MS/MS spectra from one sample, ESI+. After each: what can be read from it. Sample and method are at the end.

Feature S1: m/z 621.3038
67.0546[23] (C5H7+), 69.0701[8] (C5H9+), 79.0545[18] (C6H7+), 81.0701[30] (C6H9+), 86.0969[7], 91.0545[8] (C7H7+), 93.0700[22] (C7H9+), 95.0855[19] (C7H11+), 98.9846[32] (H4O4P+), 105.0702[16] (C8H9+), 109.0285[20] (C6H5O2+), 119.0857[18] (C9H11+), 121.1014[20] (C9H13+), 129.0548[25] (C6H9O3+), 131.0855[9] (C10H11+), 133.1012[18] (C10H13+), 145.1013[9] (C11H13+), 147.1167[10] (C11H15+), 155.0102[10] (C3H8O5P+), 171.1168[10] (C13H15+), 177.1638[7] (C13H21+), 199.1482[7] (C15H19+), 203.1794[8] (C15H23+), 245.2277[18], 261.0394[8] (C13H9O6+), 269.2267[62] (C20H29+), 287.2374[28] (C20H31O+), 361.2739[100] (C23H37O3+)
Call: Tentatively the lipid LPI 20:4 (C29H49O12P, [M+H]+). Observed at 5.8 min.

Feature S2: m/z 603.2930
81.0703[7] (C6H9+), 91.0546[6] (C7H7+), 93.0700[5] (C7H9+), 95.0854[14] (C7H11+), 98.9842[34] (H4O4P+), 105.0701[11] (C8H9+), 107.0855[6] (C8H11+), 119.0858[17] (C9H11+), 129.0551[5] (C6H9O3+), 131.0859[11] (C10H11+), 133.1011[14] (C10H13+), 145.1016[6] (C11H13+), 155.0105[100] (C3H8O5P+), 157.1013[5] (C12H13+), 171.1170[14] (C13H15+), 173.1339[5], 175.1480[11] (C13H19+), 185.1334[11] (C14H17+), 189.1639[18] (C14H21+), 199.1480[12] (C15H19+), 203.1798[19] (C15H23+), 213.1652[5], 259.2428[12] (C19H31+), 269.2268[59] (C20H29+), 287.2371[65] (C20H31O+), 288.2395[5], 317.0638[13] (C9H18O10P+), 361.2743[24] (C23H37O3+)
Call: Tentative composition C29H48O11P+. Observed at 5.8 min.

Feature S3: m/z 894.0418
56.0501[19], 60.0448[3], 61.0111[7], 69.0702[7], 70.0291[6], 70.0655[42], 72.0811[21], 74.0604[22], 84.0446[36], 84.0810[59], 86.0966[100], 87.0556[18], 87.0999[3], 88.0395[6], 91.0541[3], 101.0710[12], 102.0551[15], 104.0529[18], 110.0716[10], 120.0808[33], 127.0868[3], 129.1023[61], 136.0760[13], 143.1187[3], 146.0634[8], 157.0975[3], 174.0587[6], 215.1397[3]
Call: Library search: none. Formula: undetermined. Small ions: 136.0760 C8H10NO+, 129.1023 C6H13N2O+, 120.0808 C8H10N+, 110.0716 C5H8N3+, 102.0551 C4H8NO2+, 101.0710 C4H9N2O+, 88.0395 C3H6NO2+, 87.0556 C3H7N2O+, 86.0966 C5H12N+, 84.0810 C5H10N+, 84.0446 C4H6NO+, 74.0604 C3H8NO+, 72.0811 C4H10N+, 70.0655 C4H8N+, 70.0291 C3H4NO+, 69.0702 C5H9+, 56.0501 C3H6N+. Commonly read as 120.0808 (phenylalanine immonium), 86.0966 (leucine or isoleucine immonium), 84.0810 (lysine or pipecolate immonium), though other structures fit. Observed at 5.8 min.

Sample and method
Sample origin: Mus musculus
Mass spectrometer: Q Exactive
Run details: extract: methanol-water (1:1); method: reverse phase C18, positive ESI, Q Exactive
Title: ABX 3D Mouse Plates 1-16
Tags: 3DMouse
